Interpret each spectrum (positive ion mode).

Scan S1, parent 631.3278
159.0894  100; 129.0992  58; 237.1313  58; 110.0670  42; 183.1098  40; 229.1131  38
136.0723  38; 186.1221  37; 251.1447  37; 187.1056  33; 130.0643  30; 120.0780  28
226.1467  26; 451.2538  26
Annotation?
No annotation. Retention 296 s.

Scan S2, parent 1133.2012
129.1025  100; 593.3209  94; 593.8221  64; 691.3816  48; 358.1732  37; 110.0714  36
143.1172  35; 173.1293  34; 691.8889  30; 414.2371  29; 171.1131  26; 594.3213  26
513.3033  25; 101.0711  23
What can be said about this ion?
Small ions: 101.0711 C4H9N2O+. Retention 325 s.

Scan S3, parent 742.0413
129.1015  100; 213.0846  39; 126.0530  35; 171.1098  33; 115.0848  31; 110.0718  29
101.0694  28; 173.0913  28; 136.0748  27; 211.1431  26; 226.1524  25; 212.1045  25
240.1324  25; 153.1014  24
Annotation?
Small ions: 115.0848 C5H11N2O+, 101.0694 C4H9N2O+. Retention 291 s.

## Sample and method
Species: Homo sapiens
MS platform: maXis
Study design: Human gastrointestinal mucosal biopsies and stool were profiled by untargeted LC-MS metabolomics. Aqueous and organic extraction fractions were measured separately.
Method: aqueous extract, maXis
Material: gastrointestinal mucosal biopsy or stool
Title: Human dataset
